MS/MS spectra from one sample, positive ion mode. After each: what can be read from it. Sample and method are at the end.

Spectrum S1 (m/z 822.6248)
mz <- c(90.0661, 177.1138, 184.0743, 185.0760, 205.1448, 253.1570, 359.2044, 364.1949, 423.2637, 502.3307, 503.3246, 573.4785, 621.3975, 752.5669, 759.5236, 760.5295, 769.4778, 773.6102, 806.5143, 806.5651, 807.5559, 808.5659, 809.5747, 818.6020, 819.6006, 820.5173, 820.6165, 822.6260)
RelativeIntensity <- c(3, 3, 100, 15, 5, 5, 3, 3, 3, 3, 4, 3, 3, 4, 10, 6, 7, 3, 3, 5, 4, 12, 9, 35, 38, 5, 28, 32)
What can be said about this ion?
Tentatively the lipid PC 36:0;O2 (C44H88NO10P, [M+H]+). Eluted at 9.1 min.

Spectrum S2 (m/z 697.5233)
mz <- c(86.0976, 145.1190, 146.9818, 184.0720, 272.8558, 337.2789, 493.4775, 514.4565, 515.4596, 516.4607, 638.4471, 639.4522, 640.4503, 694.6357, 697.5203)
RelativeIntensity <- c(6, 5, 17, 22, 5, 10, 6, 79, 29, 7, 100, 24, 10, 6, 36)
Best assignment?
Ion formula C37H75N2NaO6P+; adduct and structure open. Eluted at 9.2 min.

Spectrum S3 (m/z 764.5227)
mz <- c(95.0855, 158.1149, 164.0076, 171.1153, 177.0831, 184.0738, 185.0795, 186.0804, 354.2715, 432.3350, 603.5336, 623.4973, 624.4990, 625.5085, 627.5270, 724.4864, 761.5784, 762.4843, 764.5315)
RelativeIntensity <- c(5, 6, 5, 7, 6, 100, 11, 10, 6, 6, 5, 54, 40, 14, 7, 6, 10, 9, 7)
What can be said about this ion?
Best ion formula, uncertain: C43H75NO8P+. Likely class: Glycerophospholipids. Estimated probability 0.81. Eluted at 10.8 min.
Annotated peaks: 95.0855 C7H11+ | 764.5315 C43H75NO8P+ precursor

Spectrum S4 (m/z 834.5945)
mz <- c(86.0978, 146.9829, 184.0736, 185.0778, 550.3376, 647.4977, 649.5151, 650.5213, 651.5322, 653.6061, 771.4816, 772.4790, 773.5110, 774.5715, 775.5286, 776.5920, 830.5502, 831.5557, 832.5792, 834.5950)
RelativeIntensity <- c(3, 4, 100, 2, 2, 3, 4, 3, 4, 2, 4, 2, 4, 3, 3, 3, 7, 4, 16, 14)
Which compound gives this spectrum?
Probably PC 40:6, C48H84NO8P, as [M+H]+. Estimated probability 0.80. Eluted at 9.2 min.

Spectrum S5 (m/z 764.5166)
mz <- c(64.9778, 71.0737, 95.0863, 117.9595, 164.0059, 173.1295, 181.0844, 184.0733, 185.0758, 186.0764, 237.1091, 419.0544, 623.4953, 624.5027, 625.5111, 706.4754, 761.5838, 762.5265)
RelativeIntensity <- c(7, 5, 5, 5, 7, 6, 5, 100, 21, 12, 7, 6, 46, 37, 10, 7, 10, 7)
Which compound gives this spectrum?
Ion formula C43H75NO8P+; adduct and structure open. A better scan would help confirm this. Eluted at 10.9 min.

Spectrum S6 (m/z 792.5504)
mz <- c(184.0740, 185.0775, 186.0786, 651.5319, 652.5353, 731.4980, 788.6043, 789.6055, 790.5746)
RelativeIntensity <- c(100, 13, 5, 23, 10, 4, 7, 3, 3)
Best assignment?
Best ion formula, uncertain: C45H79NO8P+. Likely class: Glycerophospholipids. A better scan would help confirm this. Estimated probability 0.86. Eluted at 9.3 min.

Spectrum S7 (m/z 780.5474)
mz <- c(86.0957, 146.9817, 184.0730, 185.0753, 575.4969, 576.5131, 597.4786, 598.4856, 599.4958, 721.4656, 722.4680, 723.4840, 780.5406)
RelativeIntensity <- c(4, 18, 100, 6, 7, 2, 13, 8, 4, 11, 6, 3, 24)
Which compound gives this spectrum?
Best ion formula, uncertain: C42H80NNaO8P+. Likely class: Glycerophospholipids. Estimated probability 0.62. Eluted at 10.9 min.

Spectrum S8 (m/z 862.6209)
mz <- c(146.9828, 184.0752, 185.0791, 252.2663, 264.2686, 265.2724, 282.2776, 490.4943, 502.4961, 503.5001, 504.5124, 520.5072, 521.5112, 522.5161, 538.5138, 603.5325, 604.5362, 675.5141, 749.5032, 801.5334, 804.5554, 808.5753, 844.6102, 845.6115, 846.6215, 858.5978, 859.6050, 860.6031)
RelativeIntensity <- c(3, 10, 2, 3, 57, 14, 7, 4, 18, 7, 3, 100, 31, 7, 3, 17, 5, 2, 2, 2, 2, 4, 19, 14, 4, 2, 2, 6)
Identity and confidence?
Ion formula C46H88NO13+; adduct and structure open. A better scan would help confirm this. Eluted at 9.5 min.

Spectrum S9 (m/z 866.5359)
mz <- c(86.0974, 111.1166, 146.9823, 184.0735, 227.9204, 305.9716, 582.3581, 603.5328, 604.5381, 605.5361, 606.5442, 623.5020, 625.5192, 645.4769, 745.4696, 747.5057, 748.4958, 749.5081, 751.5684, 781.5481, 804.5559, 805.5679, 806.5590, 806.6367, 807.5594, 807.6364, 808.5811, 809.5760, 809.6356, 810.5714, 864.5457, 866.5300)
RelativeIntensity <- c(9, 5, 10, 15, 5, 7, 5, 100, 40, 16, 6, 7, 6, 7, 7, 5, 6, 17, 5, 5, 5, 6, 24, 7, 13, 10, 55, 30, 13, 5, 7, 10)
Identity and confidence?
Low-mass fragments fit 111.1166 C8H15+, 86.0974 C5H12N+. No confident formula. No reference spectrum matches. Eluted at 9.0 min.

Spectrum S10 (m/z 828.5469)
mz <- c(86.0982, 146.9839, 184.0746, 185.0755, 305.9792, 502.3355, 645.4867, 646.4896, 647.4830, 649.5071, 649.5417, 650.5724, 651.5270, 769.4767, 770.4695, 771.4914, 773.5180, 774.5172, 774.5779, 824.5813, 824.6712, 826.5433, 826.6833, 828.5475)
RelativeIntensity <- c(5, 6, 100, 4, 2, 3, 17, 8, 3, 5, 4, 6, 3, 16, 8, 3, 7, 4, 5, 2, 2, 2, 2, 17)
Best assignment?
Best ion formula, uncertain: C46H80NNaO8P+. Likely class: Glycerophospholipids. A better scan would help confirm this. Estimated probability 0.88. Eluted at 9.0 min.
Annotated peaks: 86.0982 C5H12N+ | 146.9839 C2H5NaO4P+

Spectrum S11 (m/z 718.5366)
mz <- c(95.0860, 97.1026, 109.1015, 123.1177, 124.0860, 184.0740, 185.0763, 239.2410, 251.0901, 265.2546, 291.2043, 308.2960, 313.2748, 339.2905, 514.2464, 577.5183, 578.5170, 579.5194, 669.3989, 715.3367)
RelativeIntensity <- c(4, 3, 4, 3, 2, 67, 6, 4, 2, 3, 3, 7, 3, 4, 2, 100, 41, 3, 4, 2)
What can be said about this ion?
Ion formula C39H77NO8P+; adduct and structure open. Likely class: Glycerophospholipids. A better scan would help confirm this. Estimated probability 0.98. Eluted at 10.1 min.
Annotated peaks: 308.2960 C20H38NO+ | 578.5170 C36H68NO4+ loss of C3H9O4P

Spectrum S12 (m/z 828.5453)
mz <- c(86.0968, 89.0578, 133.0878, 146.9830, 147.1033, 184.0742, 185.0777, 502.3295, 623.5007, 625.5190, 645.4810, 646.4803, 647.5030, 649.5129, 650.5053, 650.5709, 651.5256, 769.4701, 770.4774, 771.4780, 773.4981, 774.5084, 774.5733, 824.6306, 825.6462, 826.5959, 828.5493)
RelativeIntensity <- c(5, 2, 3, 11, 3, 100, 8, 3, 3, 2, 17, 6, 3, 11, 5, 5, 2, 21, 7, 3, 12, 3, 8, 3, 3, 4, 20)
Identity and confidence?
Ion formula C46H80NNaO8P+; adduct and structure open. Likely class: Glycerophospholipids. A better scan would help confirm this. Estimated probability 0.96. Eluted at 9.0 min.
Annotated peaks: 86.0968 C5H12N+ | 146.9830 C2H5NaO4P+ | 770.4774 C42H70NNaO8P+ loss of C4H10 | 828.5493 C46H80NNaO8P+ precursor

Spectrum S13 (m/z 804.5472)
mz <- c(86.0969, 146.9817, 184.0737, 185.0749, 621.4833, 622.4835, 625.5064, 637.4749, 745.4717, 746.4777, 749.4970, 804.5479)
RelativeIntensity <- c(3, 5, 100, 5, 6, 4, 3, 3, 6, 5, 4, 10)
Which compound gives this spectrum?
Probably PC 38:7, C46H78NO8P, as [M+H]+. A better scan would help confirm this. Estimated probability 0.77. Eluted at 10.6 min.
Annotated peaks: 746.4777 C42H69NO8P+ loss of C4H10

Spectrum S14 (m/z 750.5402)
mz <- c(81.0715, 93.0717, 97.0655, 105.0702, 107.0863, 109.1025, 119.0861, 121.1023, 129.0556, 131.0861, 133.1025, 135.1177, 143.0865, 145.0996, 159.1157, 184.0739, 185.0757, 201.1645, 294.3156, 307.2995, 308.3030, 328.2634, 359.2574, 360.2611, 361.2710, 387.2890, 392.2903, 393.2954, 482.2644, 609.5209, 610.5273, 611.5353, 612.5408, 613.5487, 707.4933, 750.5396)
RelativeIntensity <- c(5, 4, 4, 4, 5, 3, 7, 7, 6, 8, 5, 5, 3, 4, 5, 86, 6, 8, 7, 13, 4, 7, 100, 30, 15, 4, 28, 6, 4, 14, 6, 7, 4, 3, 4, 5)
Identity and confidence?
Ion formula C43H77NO7P+; adduct and structure open. Likely class: Glycerophospholipids. Estimated probability 0.99. Eluted at 9.4 min.
Annotated peaks: 81.0715 C6H9+ | 93.0717 C7H9+ | 107.0863 C8H11+ | 119.0861 C9H11+ | 121.1023 C9H13+ | 129.0556 C6H9O3+ | 131.0861 C10H11+ | 133.1025 C10H13+ | 135.1177 C10H15+ | 201.1645 C15H21+ | 294.3156 C20H40N+

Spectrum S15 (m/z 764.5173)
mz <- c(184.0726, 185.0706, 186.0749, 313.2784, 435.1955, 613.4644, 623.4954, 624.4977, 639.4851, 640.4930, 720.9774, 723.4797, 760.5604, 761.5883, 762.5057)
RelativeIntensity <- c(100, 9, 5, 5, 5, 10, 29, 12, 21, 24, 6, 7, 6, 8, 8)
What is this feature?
Best ion formula, uncertain: C43H75NO8P+. Eluted at 11.0 min.

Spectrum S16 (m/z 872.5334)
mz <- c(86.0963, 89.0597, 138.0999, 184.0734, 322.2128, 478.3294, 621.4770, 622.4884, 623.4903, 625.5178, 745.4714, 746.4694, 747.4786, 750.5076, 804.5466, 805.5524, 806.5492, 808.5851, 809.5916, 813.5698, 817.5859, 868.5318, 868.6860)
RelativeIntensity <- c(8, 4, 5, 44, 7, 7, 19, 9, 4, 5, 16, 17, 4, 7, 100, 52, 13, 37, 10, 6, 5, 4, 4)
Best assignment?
Best ion formula, uncertain: C47H80NNaO10P+. Another ion of the same compound would help confirm this. Eluted at 9.6 min.

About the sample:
Organism or sample type: Homo sapiens
Instrument: maXis
Run details: clinical group: inflammatory bowel disease; material: blood serum
Dataset: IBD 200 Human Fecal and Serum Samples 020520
